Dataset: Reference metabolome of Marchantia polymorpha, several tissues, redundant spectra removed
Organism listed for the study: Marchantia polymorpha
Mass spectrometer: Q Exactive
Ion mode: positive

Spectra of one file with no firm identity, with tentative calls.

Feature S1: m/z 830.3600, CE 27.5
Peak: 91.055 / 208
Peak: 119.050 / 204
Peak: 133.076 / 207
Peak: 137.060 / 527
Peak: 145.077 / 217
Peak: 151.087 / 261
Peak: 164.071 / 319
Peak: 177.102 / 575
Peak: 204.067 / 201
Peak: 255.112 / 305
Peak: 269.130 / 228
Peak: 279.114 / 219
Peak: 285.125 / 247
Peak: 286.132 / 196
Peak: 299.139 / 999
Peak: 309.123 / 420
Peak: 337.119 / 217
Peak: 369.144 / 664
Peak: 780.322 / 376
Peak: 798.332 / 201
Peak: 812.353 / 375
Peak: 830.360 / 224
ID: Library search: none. No formula scored well. Losses from the precursor: H2O to 812.353. Fragments with one fitting formula: 151.087 C8H11N2O+, 133.076 C8H9N2+.

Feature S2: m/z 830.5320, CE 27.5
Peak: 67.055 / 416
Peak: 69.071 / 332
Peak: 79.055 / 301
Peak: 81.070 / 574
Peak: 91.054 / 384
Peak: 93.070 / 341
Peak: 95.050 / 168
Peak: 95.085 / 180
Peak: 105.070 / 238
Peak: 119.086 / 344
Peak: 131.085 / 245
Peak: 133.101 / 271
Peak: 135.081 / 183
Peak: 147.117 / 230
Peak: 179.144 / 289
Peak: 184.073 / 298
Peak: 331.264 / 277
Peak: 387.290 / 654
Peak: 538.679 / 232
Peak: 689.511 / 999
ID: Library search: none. No formula scored well. Fragments with one fitting formula: 135.081 C9H11O+, 133.101 C10H13+, 119.086 C9H11+, 105.070 C8H9+, 95.085 C7H11+, 95.050 C6H7O+, 93.070 C7H9+, 91.054 C7H7+, 81.070 C6H9+, 79.055 C6H7+, 69.071 C5H9+, 67.055 C5H7+. Commonly read as 91.054 (benzyl or tropylium), though other structures fit.

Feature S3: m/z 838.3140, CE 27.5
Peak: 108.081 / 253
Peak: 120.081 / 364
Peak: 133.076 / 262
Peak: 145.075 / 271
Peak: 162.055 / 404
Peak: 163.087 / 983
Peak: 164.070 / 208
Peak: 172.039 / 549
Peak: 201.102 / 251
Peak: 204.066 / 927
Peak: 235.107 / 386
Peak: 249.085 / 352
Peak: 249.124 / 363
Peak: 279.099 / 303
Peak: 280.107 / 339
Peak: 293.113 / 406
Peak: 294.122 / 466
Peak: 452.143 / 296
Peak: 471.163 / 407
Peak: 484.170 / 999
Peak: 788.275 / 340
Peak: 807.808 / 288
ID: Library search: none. No formula scored well. Fragments with one fitting formula: 163.087 C9H11N2O+, 133.076 C8H9N2+, 120.081 C8H10N+, 108.081 C7H10N+. Commonly read as 120.081 (phenylalanine immonium), though other structures fit.

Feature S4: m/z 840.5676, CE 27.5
Peak: 87.040 / 54
Peak: 87.045 / 427 C4H7O2+
Peak: 89.060 / 999 C4H9O2+
Peak: 91.055 / 113 C7H7+
Peak: 93.070 / 90 C7H9+
Peak: 119.086 / 116 C9H11+
Peak: 121.065 / 231 C8H9O+
Peak: 130.086 / 286
Peak: 131.070 / 90 C6H11O3+
Peak: 133.086 / 749 C6H13O3+
Peak: 135.081 / 51 C9H11O+
Peak: 147.081 / 108 C10H11O+
Peak: 175.096 / 104 C8H15O4+
Peak: 177.112 / 177 C8H17O4+
Peak: 191.108 / 65 C12H15O2+
Peak: 192.005 / 50
Peak: 221.138 / 80
Peak: 233.191 / 189 C16H25O+
Peak: 277.217 / 251 C18H29O2+
Peak: 321.242 / 60
Peak: 535.783 / 54
Peak: 840.559 / 93
ID: Tentative composition C42H82NO15+.

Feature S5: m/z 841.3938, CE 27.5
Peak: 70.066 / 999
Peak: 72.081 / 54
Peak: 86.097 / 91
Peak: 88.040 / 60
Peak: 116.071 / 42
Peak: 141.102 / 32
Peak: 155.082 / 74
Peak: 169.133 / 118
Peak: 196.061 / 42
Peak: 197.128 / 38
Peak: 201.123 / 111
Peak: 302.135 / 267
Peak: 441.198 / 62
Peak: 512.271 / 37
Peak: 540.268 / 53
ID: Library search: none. No formula scored well. Fragments with one fitting formula: 155.082 C7H11N2O2+, 88.040 C3H6NO2+, 86.097 C5H12N+, 72.081 C4H10N+, 70.066 C4H8N+. Commonly read as 70.066 (proline immonium), though other structures fit.

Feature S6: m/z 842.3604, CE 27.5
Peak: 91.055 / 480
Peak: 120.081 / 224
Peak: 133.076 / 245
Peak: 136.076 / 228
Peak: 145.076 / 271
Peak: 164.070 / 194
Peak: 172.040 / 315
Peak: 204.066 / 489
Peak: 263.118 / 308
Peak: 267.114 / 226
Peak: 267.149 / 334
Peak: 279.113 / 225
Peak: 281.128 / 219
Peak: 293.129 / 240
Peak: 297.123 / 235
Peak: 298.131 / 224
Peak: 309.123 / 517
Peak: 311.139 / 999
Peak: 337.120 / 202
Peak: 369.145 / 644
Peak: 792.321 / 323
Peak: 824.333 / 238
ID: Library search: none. No formula scored well. Fragments with one fitting formula: 145.076 C9H9N2+, 136.076 C8H10NO+, 133.076 C8H9N2+, 120.081 C8H10N+, 91.055 C7H7+. Commonly read as 136.076 (tyrosine immonium), 120.081 (phenylalanine immonium), 91.055 (benzyl or tropylium), though other structures fit.

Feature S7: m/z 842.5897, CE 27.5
Peak: 60.082 / 119 C3H10N+
Peak: 71.074 / 63
Peak: 86.097 / 583 C5H12N+
Peak: 98.985 / 42 H4O4P+
Peak: 104.108 / 44 C5H14NO+
Peak: 125.000 / 295 C2H6O4P+
Peak: 184.073 / 999 C5H15NO4P+
Peak: 347.259 / 56 C22H35O3+
Peak: 783.514 / 55
Peak: 842.587 / 34 C46H85NO10P+ precursor
ID: A weak lead: PC 38:4;O2, C46H84NO10P, [M+H]+.

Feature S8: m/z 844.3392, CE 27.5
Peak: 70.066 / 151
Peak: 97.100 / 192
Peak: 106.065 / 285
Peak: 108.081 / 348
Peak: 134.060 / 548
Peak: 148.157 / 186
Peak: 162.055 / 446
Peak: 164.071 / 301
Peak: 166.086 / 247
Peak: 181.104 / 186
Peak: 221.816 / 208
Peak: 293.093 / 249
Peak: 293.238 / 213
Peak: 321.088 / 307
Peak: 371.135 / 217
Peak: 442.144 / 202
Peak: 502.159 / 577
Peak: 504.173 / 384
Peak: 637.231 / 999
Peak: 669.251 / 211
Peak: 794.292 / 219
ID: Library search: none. No formula scored well. Fragments with one fitting formula: 108.081 C7H10N+, 106.065 C7H8N+.

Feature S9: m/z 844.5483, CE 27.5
Peak: 60.082 / 76 C3H10N+
Peak: 71.074 / 56
Peak: 86.097 / 482 C5H12N+
Peak: 125.000 / 236
Peak: 184.073 / 999
ID: Tentative composition C46H80NNaO9P+.

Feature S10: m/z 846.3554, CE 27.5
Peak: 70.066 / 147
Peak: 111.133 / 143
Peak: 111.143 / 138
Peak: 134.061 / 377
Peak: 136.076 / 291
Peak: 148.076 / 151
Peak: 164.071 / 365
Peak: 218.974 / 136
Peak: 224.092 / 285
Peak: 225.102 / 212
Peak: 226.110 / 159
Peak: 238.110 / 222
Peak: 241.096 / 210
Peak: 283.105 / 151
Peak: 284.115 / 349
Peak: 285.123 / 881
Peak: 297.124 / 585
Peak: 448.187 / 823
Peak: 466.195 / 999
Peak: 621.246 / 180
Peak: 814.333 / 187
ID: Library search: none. No formula scored well. Losses from the precursor: CH4O to 814.333. Fragments with one fitting formula: 136.076 C8H10NO+, 70.066 C4H8N+. Commonly read as 136.076 (tyrosine immonium), though other structures fit.

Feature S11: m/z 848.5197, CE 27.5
Peak: 67.055 / 195 C5H7+
Peak: 71.074 / 150
Peak: 79.055 / 166 C6H7+
Peak: 81.071 / 63 C6H9+
Peak: 86.097 / 999 C5H12N+
Peak: 91.055 / 360 C7H7+
Peak: 93.071 / 73 C7H9+
Peak: 95.050 / 53 C6H7O+
Peak: 95.086 / 88 C7H11+
Peak: 105.070 / 140 C8H9+
Peak: 107.086 / 52 C8H11+
Peak: 117.070 / 56 C9H9+
Peak: 119.086 / 43 C9H11+
Peak: 125.000 / 39
Peak: 131.086 / 98 C10H11+
Peak: 146.982 / 408 C2H5NaO4P+
Peak: 184.074 / 47
Peak: 188.008 / 59 C4H8NNaO4P+
Peak: 665.454 / 681
Peak: 756.279 / 54
Peak: 789.450 / 204 C45H67NaO8P+ (loss of C3H9N)
Peak: 848.519 / 165 C48H76NNaO8P+ precursor
ID: Ion C48H76NNaO8P+, likely [M+Na]+ of C48H76NO8P; structure open. Likely class: Glycerophospholipids.

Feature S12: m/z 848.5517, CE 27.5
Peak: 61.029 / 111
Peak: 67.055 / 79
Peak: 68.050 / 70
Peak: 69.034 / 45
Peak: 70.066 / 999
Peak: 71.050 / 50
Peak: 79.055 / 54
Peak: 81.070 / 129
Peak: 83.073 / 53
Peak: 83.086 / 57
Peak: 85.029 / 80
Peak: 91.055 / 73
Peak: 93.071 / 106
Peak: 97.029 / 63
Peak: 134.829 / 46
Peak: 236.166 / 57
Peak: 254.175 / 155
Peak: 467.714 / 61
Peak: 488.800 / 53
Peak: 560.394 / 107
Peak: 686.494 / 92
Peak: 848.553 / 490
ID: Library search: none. No formula scored well. Fragments with one fitting formula: 97.029 C5H5O2+, 93.071 C7H9+, 91.055 C7H7+, 85.029 C4H5O2+, 83.086 C6H11+, 81.070 C6H9+, 79.055 C6H7+, 70.066 C4H8N+, 68.050 C4H6N+, 61.029 C2H5O2+. Commonly read as 70.066 (proline immonium), though other structures fit.

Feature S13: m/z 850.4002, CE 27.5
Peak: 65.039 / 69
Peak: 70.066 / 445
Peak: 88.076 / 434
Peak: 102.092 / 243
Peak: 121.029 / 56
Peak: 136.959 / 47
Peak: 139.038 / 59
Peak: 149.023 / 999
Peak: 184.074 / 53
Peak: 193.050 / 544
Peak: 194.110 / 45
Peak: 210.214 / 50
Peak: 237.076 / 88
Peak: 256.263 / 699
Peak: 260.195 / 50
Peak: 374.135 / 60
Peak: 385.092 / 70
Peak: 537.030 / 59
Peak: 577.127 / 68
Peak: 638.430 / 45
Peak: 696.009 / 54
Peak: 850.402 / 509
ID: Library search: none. No formula scored well. Fragments with one fitting formula: 102.092 C5H12NO+, 88.076 C4H10NO+, 70.066 C4H8N+. Commonly read as 70.066 (proline immonium), though other structures fit.

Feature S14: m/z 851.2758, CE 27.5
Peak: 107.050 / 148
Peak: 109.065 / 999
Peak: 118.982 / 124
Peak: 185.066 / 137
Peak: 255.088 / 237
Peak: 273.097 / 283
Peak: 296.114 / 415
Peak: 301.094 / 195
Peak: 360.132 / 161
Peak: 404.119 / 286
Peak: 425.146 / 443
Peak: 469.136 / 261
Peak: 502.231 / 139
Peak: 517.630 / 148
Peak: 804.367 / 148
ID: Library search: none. No formula scored well. Fragments with one fitting formula: 109.065 C7H9O+, 107.050 C7H7O+.

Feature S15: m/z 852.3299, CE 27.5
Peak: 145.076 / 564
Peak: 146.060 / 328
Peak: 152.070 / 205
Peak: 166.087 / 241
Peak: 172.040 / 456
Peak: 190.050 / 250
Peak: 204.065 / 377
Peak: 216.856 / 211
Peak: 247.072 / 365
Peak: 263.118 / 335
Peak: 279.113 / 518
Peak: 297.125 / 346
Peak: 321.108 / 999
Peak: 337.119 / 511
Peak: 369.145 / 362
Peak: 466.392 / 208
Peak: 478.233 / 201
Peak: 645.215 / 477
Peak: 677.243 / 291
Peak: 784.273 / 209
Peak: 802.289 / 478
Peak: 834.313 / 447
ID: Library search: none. No formula scored well. Fragments with one fitting formula: 145.076 C9H9N2+.

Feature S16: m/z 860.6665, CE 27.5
Peak: 71.086 / 427 C5H11+
Peak: 73.066 / 150 C4H9O+
Peak: 85.102 / 258 C6H13+
Peak: 86.097 / 113
Peak: 87.045 / 172 C4H7O2+
Peak: 89.060 / 999 C4H9O2+
Peak: 117.092 / 87 C6H13O2+
Peak: 130.087 / 286
Peak: 133.086 / 464 C6H13O3+
Peak: 138.941 / 97
Peak: 143.965 / 107
Peak: 177.113 / 310 C8H17O4+
Peak: 184.074 / 224 C9H12O4+•
Peak: 237.748 / 98
Peak: 256.794 / 106
Peak: 329.849 / 102
Peak: 858.904 / 117
ID: Tentative composition C44H94NO14+.

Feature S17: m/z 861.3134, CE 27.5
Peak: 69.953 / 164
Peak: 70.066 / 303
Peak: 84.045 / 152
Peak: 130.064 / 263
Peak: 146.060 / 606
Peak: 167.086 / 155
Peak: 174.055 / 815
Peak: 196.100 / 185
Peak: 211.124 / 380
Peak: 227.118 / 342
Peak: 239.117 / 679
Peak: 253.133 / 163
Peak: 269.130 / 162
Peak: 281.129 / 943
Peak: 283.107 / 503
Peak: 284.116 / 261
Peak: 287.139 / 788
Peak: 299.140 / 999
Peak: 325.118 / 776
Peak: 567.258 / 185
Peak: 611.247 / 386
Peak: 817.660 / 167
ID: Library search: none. No formula scored well. Fragments with one fitting formula: 146.060 C9H8NO+, 84.045 C4H6NO+, 70.066 C4H8N+. Commonly read as 84.045 (glutamate or glutamine fragment), 70.066 (proline immonium), though other structures fit.

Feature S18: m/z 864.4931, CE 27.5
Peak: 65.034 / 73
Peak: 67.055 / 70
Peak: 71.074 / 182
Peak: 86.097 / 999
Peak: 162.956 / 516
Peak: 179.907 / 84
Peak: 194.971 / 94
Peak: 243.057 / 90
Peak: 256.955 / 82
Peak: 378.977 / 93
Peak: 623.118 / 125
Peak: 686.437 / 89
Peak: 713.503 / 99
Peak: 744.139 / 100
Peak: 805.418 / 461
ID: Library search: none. No formula scored well. Fragments with one fitting formula: 86.097 C5H12N+, 67.055 C5H7+. Commonly read as 86.097 (leucine or isoleucine immonium), though other structures fit.

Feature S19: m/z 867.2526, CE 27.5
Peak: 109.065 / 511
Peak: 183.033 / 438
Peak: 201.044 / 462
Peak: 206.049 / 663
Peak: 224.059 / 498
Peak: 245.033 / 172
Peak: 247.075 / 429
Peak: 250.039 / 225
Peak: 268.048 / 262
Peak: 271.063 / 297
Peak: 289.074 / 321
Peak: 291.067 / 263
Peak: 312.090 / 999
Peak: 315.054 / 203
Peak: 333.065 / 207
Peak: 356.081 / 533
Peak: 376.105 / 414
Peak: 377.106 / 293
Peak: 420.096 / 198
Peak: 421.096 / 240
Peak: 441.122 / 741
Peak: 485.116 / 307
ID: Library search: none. No formula scored well. Fragments with one fitting formula: 109.065 C7H9O+.

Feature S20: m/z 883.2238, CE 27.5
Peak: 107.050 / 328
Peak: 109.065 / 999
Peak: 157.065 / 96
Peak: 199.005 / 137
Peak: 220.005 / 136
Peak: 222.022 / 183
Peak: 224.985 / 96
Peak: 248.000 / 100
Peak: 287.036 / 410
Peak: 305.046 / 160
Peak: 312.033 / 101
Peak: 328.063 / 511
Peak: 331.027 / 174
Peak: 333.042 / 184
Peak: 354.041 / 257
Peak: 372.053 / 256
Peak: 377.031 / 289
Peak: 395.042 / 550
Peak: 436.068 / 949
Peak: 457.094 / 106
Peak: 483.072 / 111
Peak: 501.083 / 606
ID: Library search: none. No formula scored well. Fragments with one fitting formula: 109.065 C7H9O+, 107.050 C7H7O+.

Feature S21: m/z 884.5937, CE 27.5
Peak: 87.045 / 415 C4H7O2+
Peak: 89.060 / 999 C4H9O2+
Peak: 91.055 / 115 C7H7+
Peak: 95.049 / 97 C6H7O+
Peak: 95.932 / 93
Peak: 121.065 / 272 C8H9O+
Peak: 130.086 / 345
Peak: 131.070 / 188 C6H11O3+
Peak: 133.086 / 772 C6H13O3+
Peak: 147.081 / 151 C10H11O+
Peak: 177.112 / 287 C8H17O4+
Peak: 195.973 / 93 C3H2NO9+
Peak: 211.133 / 100 C12H19O3+
Peak: 233.190 / 246 C16H25O+
Peak: 277.216 / 225 C18H29O2+
Peak: 319.111 / 102
Peak: 572.699 / 132
ID: Tentative composition C44H86NO16+.

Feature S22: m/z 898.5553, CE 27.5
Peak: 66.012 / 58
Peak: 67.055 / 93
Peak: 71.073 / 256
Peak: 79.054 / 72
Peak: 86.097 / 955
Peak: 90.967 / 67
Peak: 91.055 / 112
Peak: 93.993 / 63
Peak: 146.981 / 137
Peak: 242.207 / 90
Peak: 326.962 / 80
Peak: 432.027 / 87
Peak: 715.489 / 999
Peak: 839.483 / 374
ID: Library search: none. No formula scored well. Losses from the precursor: C3H9N to 839.483. Fragments with one fitting formula: 91.055 C7H7+, 86.097 C5H12N+, 79.054 C6H7+. Commonly read as 86.097 (leucine or isoleucine immonium), though other structures fit.
